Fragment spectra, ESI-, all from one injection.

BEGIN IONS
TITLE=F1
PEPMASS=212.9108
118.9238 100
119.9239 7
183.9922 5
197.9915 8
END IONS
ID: Likely inorganic or metal-containing ion. CE 35.

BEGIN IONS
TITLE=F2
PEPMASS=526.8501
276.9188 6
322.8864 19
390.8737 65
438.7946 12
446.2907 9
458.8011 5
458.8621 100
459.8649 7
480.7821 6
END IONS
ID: Likely inorganic or metal-containing ion. CE 35.

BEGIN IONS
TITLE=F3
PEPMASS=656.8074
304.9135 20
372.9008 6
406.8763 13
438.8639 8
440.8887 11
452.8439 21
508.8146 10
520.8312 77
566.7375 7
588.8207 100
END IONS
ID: Likely inorganic or metal-containing ion. CE 35.

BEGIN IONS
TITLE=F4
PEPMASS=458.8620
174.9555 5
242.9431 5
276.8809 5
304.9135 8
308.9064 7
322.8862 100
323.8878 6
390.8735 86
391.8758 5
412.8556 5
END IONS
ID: Likely inorganic or metal-containing ion. CE 35.

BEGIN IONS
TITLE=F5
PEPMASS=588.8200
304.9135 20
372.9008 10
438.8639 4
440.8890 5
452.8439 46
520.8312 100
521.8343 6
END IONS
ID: Likely inorganic or metal-containing ion. CE 35.

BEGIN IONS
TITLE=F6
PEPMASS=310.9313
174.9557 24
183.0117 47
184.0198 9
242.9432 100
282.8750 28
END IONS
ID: Likely inorganic or metal-containing ion. CE 35.

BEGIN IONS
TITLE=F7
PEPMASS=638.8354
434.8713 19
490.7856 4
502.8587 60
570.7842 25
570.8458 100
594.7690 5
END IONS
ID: Likely inorganic or metal-containing ion. CE 35.

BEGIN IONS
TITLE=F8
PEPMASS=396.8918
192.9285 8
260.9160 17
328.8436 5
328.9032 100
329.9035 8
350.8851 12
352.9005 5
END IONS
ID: Reads as salt cluster ion (C2H5N2O14PNa2K-). CE 35.

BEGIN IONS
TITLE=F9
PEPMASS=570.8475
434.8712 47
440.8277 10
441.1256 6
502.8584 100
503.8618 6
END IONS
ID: Likely inorganic or metal-containing ion. CE 35.

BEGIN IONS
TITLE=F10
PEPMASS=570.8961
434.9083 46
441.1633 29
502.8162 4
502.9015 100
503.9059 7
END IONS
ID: Likely inorganic or metal-containing ion. CE 35.

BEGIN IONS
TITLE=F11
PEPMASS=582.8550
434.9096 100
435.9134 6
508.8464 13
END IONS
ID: Likely inorganic or metal-containing ion. CE 35.

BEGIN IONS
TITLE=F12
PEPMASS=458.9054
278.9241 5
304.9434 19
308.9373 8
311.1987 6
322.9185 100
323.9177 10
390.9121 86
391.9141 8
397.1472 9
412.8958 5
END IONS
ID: Likely inorganic or metal-containing ion. CE 35.

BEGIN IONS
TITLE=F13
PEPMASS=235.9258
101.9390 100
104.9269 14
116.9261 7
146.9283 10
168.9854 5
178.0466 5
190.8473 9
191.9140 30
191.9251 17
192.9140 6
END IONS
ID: Likely inorganic or metal-containing ion. CE 35.

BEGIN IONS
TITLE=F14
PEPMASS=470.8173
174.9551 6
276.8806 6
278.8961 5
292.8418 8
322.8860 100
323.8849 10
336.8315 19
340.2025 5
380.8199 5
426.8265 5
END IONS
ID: Likely inorganic or metal-containing ion. CE 35.

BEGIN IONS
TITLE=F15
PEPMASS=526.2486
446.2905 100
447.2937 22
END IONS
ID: Ion C26H40NO8S-, likely [M-H]- of C26H41NO8S; structure open. CE 35.
Candidates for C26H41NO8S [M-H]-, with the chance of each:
- CC(CCC(=O)NCC(=O)O)C1CCC2C3C(O)C=C4CC(OS(=O)(=O)O)CCC4(C)C3CCC12C 0.11
- not listed 0.89
Peak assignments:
- 446.2905 C26H40NO5- loss of SO3
